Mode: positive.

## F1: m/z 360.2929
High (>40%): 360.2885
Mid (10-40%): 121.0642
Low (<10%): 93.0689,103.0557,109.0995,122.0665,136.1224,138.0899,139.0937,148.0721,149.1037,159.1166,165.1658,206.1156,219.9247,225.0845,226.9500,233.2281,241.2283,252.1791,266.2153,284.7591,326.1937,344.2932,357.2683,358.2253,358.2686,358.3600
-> Ion C23H38NO2+, likely [M+H]+ of C23H37NO2; structure open. Estimated probability 0.75. It comes off at 7.6 min.
Peak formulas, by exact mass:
  m/z 93.0689 C7H9+
  m/z 103.0557 C8H7+
  m/z 109.0995 C8H13+
  m/z 121.0642 C8H9O+
  m/z 138.0899 C8H12NO+
  m/z 159.1166 C12H15+
  m/z 206.1156 C12H16NO2+ loss of C11H22
  m/z 233.2281 C17H29+ loss of C6H9NO2
  m/z 360.2885 C23H38NO2+ precursor

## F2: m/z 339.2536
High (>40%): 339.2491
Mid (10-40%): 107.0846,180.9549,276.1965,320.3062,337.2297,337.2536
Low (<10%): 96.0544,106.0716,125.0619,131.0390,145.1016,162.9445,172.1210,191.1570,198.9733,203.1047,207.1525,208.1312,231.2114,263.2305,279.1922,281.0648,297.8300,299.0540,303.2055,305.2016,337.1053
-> Ion formula probably C20H35O4+. Another ion of the same compound would help confirm this. It comes off at 6.3 min.

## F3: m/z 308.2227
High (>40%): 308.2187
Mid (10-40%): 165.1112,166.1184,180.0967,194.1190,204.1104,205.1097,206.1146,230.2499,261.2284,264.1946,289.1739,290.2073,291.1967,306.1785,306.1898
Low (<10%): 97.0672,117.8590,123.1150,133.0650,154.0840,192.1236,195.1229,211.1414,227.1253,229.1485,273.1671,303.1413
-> Ion formula probably C18H30NO3+. It comes off at 4.4 min.

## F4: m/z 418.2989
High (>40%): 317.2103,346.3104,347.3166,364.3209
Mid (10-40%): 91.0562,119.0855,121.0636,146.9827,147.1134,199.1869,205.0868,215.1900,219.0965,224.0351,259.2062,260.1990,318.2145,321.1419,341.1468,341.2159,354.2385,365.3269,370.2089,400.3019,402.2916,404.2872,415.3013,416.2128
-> Ion formula probably C25H40NO4+. A better scan would help confirm this. Some main peaks are unassigned, so the spectrum may be mixed. It comes off at 6.5 min.

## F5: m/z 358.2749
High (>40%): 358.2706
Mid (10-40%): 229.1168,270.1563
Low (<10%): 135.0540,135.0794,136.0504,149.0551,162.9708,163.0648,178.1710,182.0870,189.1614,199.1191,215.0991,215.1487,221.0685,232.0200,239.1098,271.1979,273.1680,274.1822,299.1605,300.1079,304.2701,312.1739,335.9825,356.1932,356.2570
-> Ion formula probably C23H36NO2+. Another ion of the same compound would help confirm this. It comes off at 5.8 min.

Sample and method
Organism or sample type: Cyanobacteria
MS platform: maXis
Preparation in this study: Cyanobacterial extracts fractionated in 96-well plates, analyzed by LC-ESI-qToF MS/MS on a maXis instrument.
Run details: method: LC-ESI-qToF MS/MS, maXis
Study: Cyanobacteria
MassIVE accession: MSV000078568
